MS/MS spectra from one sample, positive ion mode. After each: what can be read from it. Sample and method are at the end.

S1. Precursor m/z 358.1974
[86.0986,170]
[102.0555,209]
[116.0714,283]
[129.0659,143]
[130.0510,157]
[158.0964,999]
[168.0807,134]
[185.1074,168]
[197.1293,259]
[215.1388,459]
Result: Tentative composition C16H28N3O6+. The call may need more than this one scan. Eluted at 115 s.
Annotated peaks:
215.1388 = C10H19N2O3+ (loss of C6H9NO3)
197.1293 = C10H17N2O2+ (loss of C6H11NO4)
185.1074 = C12H13N2+ (loss of C4H15NO6)
168.0807 = C12H10N+ (loss of C4H18N2O6)
158.0964 = C11H12N+
130.0510 = C5H8NO3+
129.0659 = C5H9N2O2+
116.0714 = C5H10NO2+
102.0555 = C4H8NO2+

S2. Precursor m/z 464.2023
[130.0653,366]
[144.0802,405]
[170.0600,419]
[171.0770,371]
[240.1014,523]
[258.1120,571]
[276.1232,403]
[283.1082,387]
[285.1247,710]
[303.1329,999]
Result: Likely formula C22H29N3O8 ([M+H]+, ion C22H30N3O8+). Eluted at 193 s.
Annotated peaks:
303.1329 = C13H21NO7+•
285.1247 = C16H17N2O3+ (loss of C6H13NO5)
283.1082 = C16H15N2O3+ (loss of C6H15NO5)
276.1232 = C15H18NO4+ (loss of C7H12N2O4)
258.1120 = C15H16NO3+
240.1014 = C15H14NO2+
171.0770 = C7H11N2O3+
170.0600 = C11H8NO+
144.0802 = C10H10N+
130.0653 = C9H8N+
Structure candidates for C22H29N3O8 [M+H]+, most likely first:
O=C(CNC(Cc1c[nH]c2ccccc12)C(=O)N1CCCC1C(=O)O)C(O)C(O)C(O)CO (in silico) (8%)
NC(Cc1cn(C2OC(CO)C(O)C(O)C2O)c2ccccc12)C(=O)N1CCCC1C(=O)O (in silico) (3%)
not listed (89%)

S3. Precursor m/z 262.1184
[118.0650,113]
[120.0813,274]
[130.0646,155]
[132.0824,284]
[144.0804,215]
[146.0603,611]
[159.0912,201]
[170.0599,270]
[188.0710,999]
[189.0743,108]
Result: Likely Glycyl-tryptophan, NCC(=O)NC(Cc1c[nH]c2ccccc12)C(=O)O or a close isomer (C13H15N3O3, [M+H]+). Likely class: Carboxylic acids and derivatives. Eluted at 90 s.
Annotated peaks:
188.0710 = C11H10NO2+ (loss of C2H6N2O)
170.0599 = C11H8NO+ (loss of C2H8N2O2)
159.0912 = C10H11N2+ (loss of C3H5NO3)
146.0603 = C9H8NO+ (loss of C4H8N2O2)
144.0804 = C10H10N+ (loss of C3H6N2O3)
130.0646 = C9H8N+ (loss of C4H8N2O3)
120.0813 = C8H10N+ (loss of C5H6N2O3)
118.0650 = C8H8N+ (loss of C5H8N2O3)
Structure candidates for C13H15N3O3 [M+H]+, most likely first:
Glycyl-tryptophan, NCC(=O)NC(Cc1c[nH]c2ccccc12)C(=O)O (71%)
not listed (29%)

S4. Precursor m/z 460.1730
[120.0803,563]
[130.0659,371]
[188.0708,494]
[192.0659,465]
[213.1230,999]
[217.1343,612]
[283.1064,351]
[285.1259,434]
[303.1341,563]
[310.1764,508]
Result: Fragments with one fitting formula: 130.0659 C9H8N+, 120.0803 C8H10N+. No formula scored well. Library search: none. Eluted at 193 s.

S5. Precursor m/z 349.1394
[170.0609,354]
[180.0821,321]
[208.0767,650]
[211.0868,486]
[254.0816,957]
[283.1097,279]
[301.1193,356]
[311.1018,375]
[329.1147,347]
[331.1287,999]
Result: Likely formula C17H20N2O6 ([M+H]+, ion C17H21N2O6+). Eluted at 174 s.
Annotated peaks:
331.1287 = C17H19N2O5+ (loss of H2O)
301.1193 = C16H17N2O4+ (loss of CH4O2)
254.0816 = C15H12NO3+ (loss of C2H9NO3)
211.0868 = C13H11N2O+ (loss of C4H10O5)
208.0767 = C14H10NO+ (loss of C3H11NO5)
170.0609 = C11H8NO+ (loss of C6H13NO5)

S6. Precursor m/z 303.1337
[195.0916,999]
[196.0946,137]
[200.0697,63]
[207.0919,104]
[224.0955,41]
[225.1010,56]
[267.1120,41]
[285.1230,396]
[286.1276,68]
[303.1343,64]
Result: [M+H]+ of C16H18N2O4; best candidate, uncertain: Aspergillspin B, OCC(O)C(O)CC(O)c1nccc2c1[nH]c1ccccc12. Eluted at 157 s.
Annotated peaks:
303.1343 = precursor
285.1230 = C16H17N2O3+ (loss of H2O)
267.1120 = C16H15N2O2+ (loss of 2 H2O)
207.0919 = C14H11N2+ (loss of C2H8O4)
195.0916 = C13H11N2+ (loss of C3H8O4)
Structure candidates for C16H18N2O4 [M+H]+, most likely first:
Aspergillspin B, OCC(O)C(O)CC(O)c1nccc2c1[nH]c1ccccc12 (63%)
not listed (37%)

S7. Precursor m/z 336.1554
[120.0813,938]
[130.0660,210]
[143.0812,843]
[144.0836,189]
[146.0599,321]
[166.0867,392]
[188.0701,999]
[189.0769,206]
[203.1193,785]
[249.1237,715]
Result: Likely formula C16H21N3O5 ([M+H]+, ion C16H22N3O5+). Eluted at 106 s.
Annotated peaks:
249.1237 = C13H17N2O3+ (loss of C3H5NO2)
189.0769 = C8H13O5+ (loss of C8H9N3)
188.0701 = C11H10NO2+ (loss of C5H12N2O3)
166.0867 = C9H12NO2+ (loss of C7H10N2O3)
146.0599 = C9H8NO+ (loss of C7H14N2O4)
143.0812 = C6H11N2O2+ (loss of C10H11NO3)
130.0660 = C9H8N+
120.0813 = C8H10N+
Structure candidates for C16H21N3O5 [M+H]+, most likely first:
CC=C(NC(=O)C(N)CO)C(=O)NC(Cc1ccccc1)C(=O)O (in silico) (10%)
not listed (90%)

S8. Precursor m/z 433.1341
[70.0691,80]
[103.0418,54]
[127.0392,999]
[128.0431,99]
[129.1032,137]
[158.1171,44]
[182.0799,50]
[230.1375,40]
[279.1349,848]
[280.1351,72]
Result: Fragments with one fitting formula: 129.1032 C6H13N2O+, 127.0392 C6H7O3+. No formula scored well. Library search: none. Eluted at 184 s.

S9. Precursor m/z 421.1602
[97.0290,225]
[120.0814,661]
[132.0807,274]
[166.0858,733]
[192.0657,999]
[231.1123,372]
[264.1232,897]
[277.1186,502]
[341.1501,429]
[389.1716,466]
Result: Candidate ion formulas, none certain: C20H25N2O8+, score 0.64. The first would be C20H24N2O8 as [M+H]+. If C20H25N2O8+: assigned ions: 341.1501 C19H21N2O4+, 277.1186 C14H17N2O4+, 264.1232 C14H18NO4+, 231.1123 C13H15N2O2+, 192.0657 C10H10NO3+, 166.0858 C9H12NO2+, 132.0807 C9H10N+, 120.0814 C8H10N+, 97.0290 C5H5O2+. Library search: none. Eluted at 165 s.

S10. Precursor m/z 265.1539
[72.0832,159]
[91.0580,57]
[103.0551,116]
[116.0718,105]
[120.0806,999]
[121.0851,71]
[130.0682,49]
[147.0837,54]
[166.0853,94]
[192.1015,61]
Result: [M+H]+ of C14H20N2O3; a weak lead is Phenamide, CC(C)(N)CC(=O)NC(Cc1ccccc1)C(=O)O or something close to it. Likely class: Carboxylic acids and derivatives. This scan alone may not settle the call. Eluted at 119 s.
Annotated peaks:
192.1015 = C11H14NO2+ (loss of C3H7NO)
120.0806 = C8H10N+ (loss of C6H11NO3)
103.0551 = C8H7+ (loss of C6H14N2O3)

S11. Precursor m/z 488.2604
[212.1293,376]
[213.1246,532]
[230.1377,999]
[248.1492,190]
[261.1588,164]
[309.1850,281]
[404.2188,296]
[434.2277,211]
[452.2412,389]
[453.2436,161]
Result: Likely formula C22H37N3O9 ([M+H]+, ion C22H38N3O9+). Eluted at 121 s.
Annotated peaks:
452.2412 = C22H34N3O7+ (loss of 2 H2O)
434.2277 = C22H32N3O6+ (loss of 3 H2O)
404.2188 = C21H30N3O5+ (loss of CH8O4)
309.1850 = C21H25O2+ (loss of CH13N3O7)
248.1492 = C11H22NO5+
213.1246 = C10H17N2O3+
212.1293 = C11H18NO3+
Structure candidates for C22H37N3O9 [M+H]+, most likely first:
CC(C)CC(NCC(=O)C(O)C(O)C(O)CO)C(=O)N1CCCC1C(=O)N1CCCC1C(=O)O (in silico) (9%)
CCC(C)C(NCC(=O)C(O)C(O)C(O)CO)C(=O)N1CCCC1C(=O)N1CCCC1C(=O)O (in silico) (5%)
not listed (86%)

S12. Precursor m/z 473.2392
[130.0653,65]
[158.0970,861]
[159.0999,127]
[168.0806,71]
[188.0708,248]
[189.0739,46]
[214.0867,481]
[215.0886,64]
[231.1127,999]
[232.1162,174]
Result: Fragments with one fitting formula: 158.0970 C11H12N+, 130.0653 C9H8N+. No formula scored well. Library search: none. Eluted at 153 s.

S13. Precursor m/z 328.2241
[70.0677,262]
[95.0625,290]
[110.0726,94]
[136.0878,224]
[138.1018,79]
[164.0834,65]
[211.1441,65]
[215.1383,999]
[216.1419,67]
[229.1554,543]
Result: [M+H]+ of C16H29N3O4; a weak lead is CCC(C)C(NC(=O)C1CCCN1C(=O)C(N)C(C)C)C(=O)O or something close to it. Eluted at 176 s.
Annotated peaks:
229.1554 = C11H21N2O3+ (loss of C5H9NO)
215.1383 = C10H19N2O3+ (loss of C6H11NO)
211.1441 = C11H19N2O2+ (loss of C5H11NO2)
136.0878 = C7H10N3+ (loss of C9H20O4)
Structure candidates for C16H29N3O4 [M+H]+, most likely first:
Ile-Pro-Val, CCC(C)C(N)C(=O)N1CCCC1C(=O)NC(C(=O)O)C(C)C (29%)
Leu-Pro-Val, CC(C)CC(N)C(=O)N1CCCC1C(=O)NC(C(=O)O)C(C)C (10%)
CCC(C)C(NC(=O)C1CCCN1C(=O)C(N)C(C)C)C(=O)O (3%)
not listed (58%)

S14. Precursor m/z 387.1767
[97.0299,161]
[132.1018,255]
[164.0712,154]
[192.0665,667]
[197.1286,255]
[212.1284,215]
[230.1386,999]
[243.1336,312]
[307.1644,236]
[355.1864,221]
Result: Candidate ion formulas, none certain: C17H27N2O8+, score 0.45. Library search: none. Eluted at 102 s.

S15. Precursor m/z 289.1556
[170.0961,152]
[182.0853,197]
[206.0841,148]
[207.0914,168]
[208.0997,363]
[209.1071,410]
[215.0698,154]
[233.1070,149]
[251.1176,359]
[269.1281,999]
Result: Reads as calcium adduct ion (CaC10H25N4O3+). Eluted at 186 s.

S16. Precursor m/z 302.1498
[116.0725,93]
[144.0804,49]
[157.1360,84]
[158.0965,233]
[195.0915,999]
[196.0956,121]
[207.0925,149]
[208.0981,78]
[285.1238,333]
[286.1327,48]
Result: Likely formula C16H19N3O3 ([M+H]+, ion C16H20N3O3+). This scan alone may not settle the call. Eluted at 126 s.
Annotated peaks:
285.1238 = C16H17N2O3+ (loss of NH3)
207.0925 = C14H11N2+ (loss of C2H9NO3)
195.0915 = C13H11N2+ (loss of C3H9NO3)
158.0965 = C11H12N+ (loss of C5H8N2O3)
144.0804 = C10H10N+ (loss of C6H10N2O3)
Structure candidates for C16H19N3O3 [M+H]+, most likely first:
CC(NC(=O)C1Cc2c([nH]c3ccccc23)C(C)N1)C(=O)O (in silico) (17%)
not listed (83%)

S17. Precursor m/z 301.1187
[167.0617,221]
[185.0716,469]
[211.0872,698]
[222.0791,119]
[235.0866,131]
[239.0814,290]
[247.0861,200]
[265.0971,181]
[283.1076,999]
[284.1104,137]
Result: [M+H]+ of C16H16N2O4; best candidate, uncertain: 3,4,5-trihydroxy-1-(9H-pyrido[3,4-b]indol-1-yl)pentan-1-one, O=C(CC(O)C(O)CO)c1nccc2c1[nH]c1ccccc12. Eluted at 199 s.
Annotated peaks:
283.1076 = C16H15N2O3+ (loss of H2O)
265.0971 = C16H13N2O2+ (loss of 2 H2O)
247.0861 = C16H11N2O+ (loss of 3 H2O)
239.0814 = C14H11N2O2+ (loss of C2H6O2)
235.0866 = C15H11N2O+ (loss of CH6O3)
222.0791 = C14H10N2O+•
211.0872 = C13H11N2O+ (loss of C3H6O3)
185.0716 = C11H9N2O+ (loss of C5H8O3)
Structure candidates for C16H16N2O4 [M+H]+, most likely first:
3,4,5-trihydroxy-1-(9H-pyrido[3,4-b]indol-1-yl)pentan-1-one, O=C(CC(O)C(O)CO)c1nccc2c1[nH]c1ccccc12 (53%)
not listed (47%)

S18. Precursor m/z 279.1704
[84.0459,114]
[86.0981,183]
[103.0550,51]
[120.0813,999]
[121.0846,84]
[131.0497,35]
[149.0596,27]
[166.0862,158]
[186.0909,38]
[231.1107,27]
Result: [M+H]+ of C15H22N2O3; a weak lead is H-Phe-Leu-OH, CC(C)CC(NC(=O)C(N)Cc1ccccc1)C(=O)O or something close to it. Eluted at 199 s.
Annotated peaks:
166.0862 = C9H12NO2+ (loss of C6H11NO)
120.0813 = C8H10N+ (loss of C7H13NO3)
103.0550 = C8H7+ (loss of C7H16N2O3)

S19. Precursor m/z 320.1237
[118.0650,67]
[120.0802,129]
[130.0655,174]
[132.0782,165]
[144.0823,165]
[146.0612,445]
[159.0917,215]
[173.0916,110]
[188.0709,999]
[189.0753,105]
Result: [M+H]+ of C15H17N3O5; a weak lead is aspartyltryptophan, NC(CC(=O)O)C(=O)NC(Cc1c[nH]c2ccccc12)C(=O)O or something close to it. Eluted at 112 s.
Annotated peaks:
188.0709 = C11H10NO2+ (loss of C4H8N2O3)
173.0916 = C7H13N2O3+ (loss of C8H5NO2)
159.0917 = C10H11N2+ (loss of C5H7NO5)
146.0612 = C9H8NO+ (loss of C6H10N2O4)
130.0655 = C9H8N+ (loss of C6H10N2O5)
120.0802 = C8H10N+
118.0650 = C8H8N+
Structure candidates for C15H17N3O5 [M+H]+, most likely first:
aspartyltryptophan, NC(CC(=O)O)C(=O)NC(Cc1c[nH]c2ccccc12)C(=O)O (60%)
NC(CC(=O)NC(Cc1c[nH]c2ccccc12)C(=O)O)C(=O)O (4%)
not listed (36%)

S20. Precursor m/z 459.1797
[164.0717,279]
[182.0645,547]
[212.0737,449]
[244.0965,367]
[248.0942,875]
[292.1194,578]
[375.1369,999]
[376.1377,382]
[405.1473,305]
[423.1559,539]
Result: Neutral losses: 3 H2O to 405.1473. No formula scored well. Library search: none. Eluted at 181 s.

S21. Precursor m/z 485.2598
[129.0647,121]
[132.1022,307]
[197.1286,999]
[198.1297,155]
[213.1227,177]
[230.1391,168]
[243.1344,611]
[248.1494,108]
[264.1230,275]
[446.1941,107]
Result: Tentative composition C22H37N4O8+. Eluted at 149 s.
Annotated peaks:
264.1230 = C14H18NO4+
248.1494 = C11H22NO5+
243.1344 = C11H19N2O4+
230.1391 = C11H20NO4+
213.1227 = C10H17N2O3+
197.1286 = C10H17N2O2+
132.1022 = C6H14NO2+

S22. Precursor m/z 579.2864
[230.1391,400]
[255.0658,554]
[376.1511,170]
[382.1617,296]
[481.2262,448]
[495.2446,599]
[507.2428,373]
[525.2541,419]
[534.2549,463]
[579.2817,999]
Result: Neutral losses: 3 H2O to 525.2541. No formula scored well. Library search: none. Eluted at 198 s.

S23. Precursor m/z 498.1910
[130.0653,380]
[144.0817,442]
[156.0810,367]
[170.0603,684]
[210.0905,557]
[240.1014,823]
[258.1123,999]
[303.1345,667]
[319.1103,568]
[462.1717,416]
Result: Neutral losses: 2 H2O to 462.1717. Fragments with one fitting formula: 156.0810 C11H10N+, 144.0817 C10H10N+, 130.0653 C9H8N+. Candidate ion formulas, none certain: C22H32N3O8S+, score 0.21. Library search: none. Eluted at 194 s.

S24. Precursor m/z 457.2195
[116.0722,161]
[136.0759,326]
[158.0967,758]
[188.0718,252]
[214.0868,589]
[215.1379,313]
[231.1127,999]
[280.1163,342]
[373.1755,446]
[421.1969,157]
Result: Fragments with one fitting formula: 158.0967 C11H12N+, 136.0759 C8H10NO+. No formula scored well. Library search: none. Eluted at 115 s.

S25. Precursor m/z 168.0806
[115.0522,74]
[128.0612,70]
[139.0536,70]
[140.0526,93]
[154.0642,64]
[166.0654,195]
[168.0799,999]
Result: Tentative composition C12H10N+. This scan alone may not settle the call. Eluted at 113 s.

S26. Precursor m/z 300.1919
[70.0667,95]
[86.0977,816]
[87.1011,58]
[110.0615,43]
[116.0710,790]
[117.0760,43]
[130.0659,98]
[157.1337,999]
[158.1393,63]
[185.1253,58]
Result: Tentative composition C14H26N3O4+. The call may need more than this one scan. Eluted at 89 s.
Annotated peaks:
157.1337 = C8H17N2O+ (loss of C6H9NO3)
130.0659 = C9H8N+ (loss of C5H18N2O4)
116.0710 = C5H10NO2+ (loss of C9H16N2O2)

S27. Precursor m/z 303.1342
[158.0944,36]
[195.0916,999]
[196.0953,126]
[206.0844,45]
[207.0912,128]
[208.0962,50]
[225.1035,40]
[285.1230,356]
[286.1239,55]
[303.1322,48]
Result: [M+H]+ of C16H18N2O4; best candidate, uncertain: Aspergillspin B, OCC(O)C(O)CC(O)c1nccc2c1[nH]c1ccccc12. Eluted at 129 s.
Annotated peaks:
303.1322 = precursor
285.1230 = C16H17N2O3+ (loss of H2O)
225.1035 = C14H13N2O+ (loss of C2H6O3)
207.0912 = C14H11N2+ (loss of C2H8O4)
195.0916 = C13H11N2+ (loss of C3H8O4)
Structure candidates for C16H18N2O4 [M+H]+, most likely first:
Aspergillspin B, OCC(O)C(O)CC(O)c1nccc2c1[nH]c1ccccc12 (63%)
not listed (37%)

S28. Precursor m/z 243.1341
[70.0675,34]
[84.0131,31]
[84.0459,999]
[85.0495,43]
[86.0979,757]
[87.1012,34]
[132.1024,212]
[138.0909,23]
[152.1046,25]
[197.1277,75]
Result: Composition C11H19N2O4+; not identified further. This scan alone may not settle the call. Some main peaks are unassigned, so the spectrum may be mixed. Eluted at 178 s.

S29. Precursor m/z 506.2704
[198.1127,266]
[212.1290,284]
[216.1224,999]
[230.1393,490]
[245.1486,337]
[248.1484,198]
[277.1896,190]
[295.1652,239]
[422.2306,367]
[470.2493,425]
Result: Neutral losses: 2 H2O to 470.2493. No formula scored well. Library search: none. Eluted at 192 s.

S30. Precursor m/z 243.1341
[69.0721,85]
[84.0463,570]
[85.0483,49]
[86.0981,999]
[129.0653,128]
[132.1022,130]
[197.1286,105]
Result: Tentative composition C11H19N2O4+. The call may need more than this one scan. Some main peaks are unassigned, so the spectrum may be mixed. Eluted at 156 s.

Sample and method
Source given for the study: food metagenome
MS platform: maXis
Study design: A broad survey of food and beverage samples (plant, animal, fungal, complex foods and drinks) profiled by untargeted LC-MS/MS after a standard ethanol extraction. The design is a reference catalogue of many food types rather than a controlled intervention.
Sample: setting: solid material, frozen; method: C18 reverse phase UHPLC, ESI positive, Bruker maXis impact HD; extract: ethanol-water (19:1); material: Miso_fermented_soybean_paste; food category: food_source_plant
Dataset: GFOP - Food - Beverage - Data set 1
Accession: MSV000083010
